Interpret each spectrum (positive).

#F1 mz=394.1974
55.055 (72)[C4H7+] 72.081 (999)[C4H10N+] 84.045 (271)[C4H6NO+] 102.055 (167)[C4H8NO2+] 120.081 (466)[C8H10N+] 166.086 (178)[C9H12NO2+] 183.113 (89)[C9H15N2O2+] 201.123 (283)[C9H17N2O3+ loss of C10H11NO3] 229.118 (194)[C10H17N2O4+ loss of C9H11NO2] 277.118 (55)
Assignment: [M+H]+ of C19H27N3O6; probably Val-Glu-Phe, CC(C)C(N)C(=O)NC(CCC(=O)O)C(=O)NC(Cc1ccccc1)C(=O)O or a near isomer. Likely class: Carboxylic acids and derivatives. Estimated probability 0.70. Energy setting: 27.5.
Structure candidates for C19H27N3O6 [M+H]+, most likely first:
  0.70 Val-Glu-Phe, CC(C)C(N)C(=O)NC(CCC(=O)O)C(=O)NC(Cc1ccccc1)C(=O)O
  0.30 none of these

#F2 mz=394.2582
56.965 (95) 70.066 (213)[C4H8N+] 88.076 (248)[C4H10NO+] 102.092 (237)[C5H12NO+] 149.023 (860)[C8H5O3+] 193.049 (999)[C10H9O4+] 228.232 (479)[C14H30NO+ loss of C8H6O4] 339.157 (77) 376.226 (76) 394.259 (817)[precursor]
Assignment: Ion formula probably C22H36NO5+. Estimated probability 0.58. Energy setting: 27.5.

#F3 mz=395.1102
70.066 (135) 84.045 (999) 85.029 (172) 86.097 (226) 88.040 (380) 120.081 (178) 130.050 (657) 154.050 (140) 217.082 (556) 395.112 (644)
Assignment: Low-mass fragments fit 154.050 C7H8NO3+, 130.050 C5H8NO3+, 120.081 C8H10N+, 88.040 C3H6NO2+, 86.097 C5H12N+, 85.029 C4H5O2+, 84.045 C4H6NO+. Commonly read as 120.081 (phenylalanine immonium), 86.097 (leucine or isoleucine immonium), 84.045 (glutamate or glutamine fragment), though other structures fit. Formula: undetermined. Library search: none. Energy setting: 27.5.

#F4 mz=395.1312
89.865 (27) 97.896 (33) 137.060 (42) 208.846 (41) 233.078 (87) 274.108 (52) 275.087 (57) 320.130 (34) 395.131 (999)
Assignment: Ion formula probably C17H24NaO9+. Energy setting: 27.5.

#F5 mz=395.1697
57.071 (999)[C4H9+] 67.055 (253)[C5H7+] 91.055 (208)[C7H7+] 95.049 (252)[C6H7O+] 131.048 (212) 173.099 (252) 232.760 (268) 283.033 (252) 357.923 (255) 377.161 (478)[C20H25O7+ loss of H2O]
Assignment: Ion C20H27O8+, likely [M+H]+ of C20H26O8; structure open. Estimated probability 0.74. Energy setting: 27.5.
Structure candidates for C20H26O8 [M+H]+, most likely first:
  0.44 CC1COC2CC34C5CC(C(C)(C)C)C36C(OC(=O)C6O)OC4(C(=O)O5)C12O
  0.56 none of these

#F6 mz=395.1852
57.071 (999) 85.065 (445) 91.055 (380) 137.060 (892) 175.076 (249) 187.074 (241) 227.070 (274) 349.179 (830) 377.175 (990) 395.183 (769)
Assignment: Mass differences fit H2O to 377.175. Low-mass fragments fit 91.055 C7H7+, 85.065 C5H9O+. Commonly read as 91.055 (benzyl or tropylium), though other structures fit. Formula: undetermined. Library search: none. Energy setting: 27.5.

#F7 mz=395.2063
69.034 (354)[C4H5O+] 69.071 (722)[C5H9+] 81.034 (230)[C5H5O+] 81.071 (218)[C6H9+] 85.029 (912)[C4H5O2+] 97.029 (282)[C5H5O2+] 109.029 (211)[C6H5O2+] 111.118 (218)[C8H15+] 127.040 (296)[C6H7O3+] 215.142 (999)[C15H19O+ loss of C6H12O6]
Assignment: Ion C21H31O7+, likely [M+H]+ of C21H30O7; structure open. Estimated probability 0.84. Energy setting: 27.5.

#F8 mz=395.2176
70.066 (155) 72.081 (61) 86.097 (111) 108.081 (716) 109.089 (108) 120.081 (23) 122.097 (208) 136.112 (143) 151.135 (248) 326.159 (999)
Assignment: Tentative formulas, best first: C20H31N2O6+ (score 0.55, explains 81%). Top candidate: [M+H]+ of C20H30N2O6. Under C20H31N2O6+: fragments: 326.159 C16H24NO6+, 136.112 C9H14N+, 122.097 C8H12N+, 108.081 C7H10N+, 86.097 C5H12N+, 72.081 C4H10N+, 70.066 C4H8N+. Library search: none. Energy setting: 27.5.

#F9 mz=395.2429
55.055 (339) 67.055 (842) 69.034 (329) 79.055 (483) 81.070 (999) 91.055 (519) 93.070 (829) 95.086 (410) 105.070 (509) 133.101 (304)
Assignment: Low-mass fragments fit 133.101 C10H13+, 105.070 C8H9+, 95.086 C7H11+, 93.070 C7H9+, 91.055 C7H7+, 81.070 C6H9+, 79.055 C6H7+. Commonly read as 91.055 (benzyl or tropylium), though other structures fit. Formula: undetermined. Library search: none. Energy setting: 27.5.

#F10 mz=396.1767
72.081 (77)[C4H10N+] 84.045 (131)[C4H6NO+] 86.097 (198)[C5H12N+] 91.055 (64)[C7H7+] 102.055 (118)[C4H8NO2+] 120.081 (999)[C8H10N+] 136.076 (231)[C8H10NO+] 249.124 (188)[C13H17N2O3+ loss of C5H9NO4] 249.160 (59)[C14H21N2O2+ loss of C4H5NO5] 277.118 (144)[C14H17N2O4+ loss of C4H9NO3]
Assignment: Tentatively Phe-Glu-Thr, CC(O)C(NC(=O)C(CCC(=O)O)NC(=O)C(N)Cc1ccccc1)C(=O)O or a related isomer (C18H25N3O7, [M+H]+). Estimated probability 0.52. Energy setting: 27.5.
Structure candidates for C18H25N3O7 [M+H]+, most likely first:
  0.40 Phe-Glu-Thr, CC(O)C(NC(=O)C(CCC(=O)O)NC(=O)C(N)Cc1ccccc1)C(=O)O
  0.20 Glu-Phe-Thr, CC(O)C(NC(=O)C(Cc1ccccc1)NC(=O)C(N)CCC(=O)O)C(=O)O
  0.40 none of these

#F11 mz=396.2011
57.071 (504)[C4H9+] 67.055 (481)[C5H7+] 81.071 (422)[C6H9+] 93.070 (423)[C7H9+] 107.086 (430)[C8H11+] 200.219 (329) 288.774 (339) 343.153 (529) 361.164 (999)[C20H25O6+ loss of H2O + NH3] 379.175 (832)[C20H27O7+ loss of NH3]
Assignment: Ion formula probably C20H30NO7+. Estimated probability 0.90. Energy setting: 27.5.

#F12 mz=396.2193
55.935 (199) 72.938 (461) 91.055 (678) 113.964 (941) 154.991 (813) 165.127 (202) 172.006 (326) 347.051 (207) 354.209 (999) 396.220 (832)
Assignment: Mass differences fit C2H2O to 354.209. Low-mass fragments fit 165.127 C11H17O+, 91.055 C7H7+. Commonly read as 91.055 (benzyl or tropylium), though other structures fit. Formula: undetermined. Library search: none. Energy setting: 27.5.

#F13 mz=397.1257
95.086 (84)[C7H11+] 119.086 (105)[C9H11+] 133.101 (93)[C10H13+] 147.080 (195)[C10H11O+] 161.096 (208)[C11H13O+] 202.060 (124)[C10H11NaO3+•] 217.158 (89) 235.169 (314) 379.139 (144) 397.125 (999)[precursor]
Assignment: Ion C20H22NaO7+, likely [M+Na]+ of C20H22O7; structure open. Estimated probability 0.94. Energy setting: 27.5.

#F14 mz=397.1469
66.951 (24) 67.055 (38)[C5H7+] 243.047 (52)[C8H12NaO7+ loss of C9H14O2] 287.037 (127)[C9H12NaO9+ loss of C8H14] 353.156 (206)[C16H26NaO7+ loss of CO2] 388.089 (35) 390.977 (35) 397.147 (999)[precursor]
Assignment: Ion formula probably C17H26NaO9+. Estimated probability 0.51. Energy setting: 27.5.

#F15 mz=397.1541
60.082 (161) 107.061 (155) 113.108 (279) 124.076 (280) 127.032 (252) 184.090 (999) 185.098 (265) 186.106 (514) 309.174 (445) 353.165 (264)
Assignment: Mass differences fit CO2 to 353.165. Low-mass fragments fit 124.076 C7H10NO+, 113.108 C6H13N2+, 107.061 C6H7N2+. Tentative formulas, best first: C17H25N4O5S+ (score 0.23, explains 85%). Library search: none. Energy setting: 27.5.

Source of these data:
Study organism: Ginkgo biloba
Mass spectrometer: Q Exactive
Title: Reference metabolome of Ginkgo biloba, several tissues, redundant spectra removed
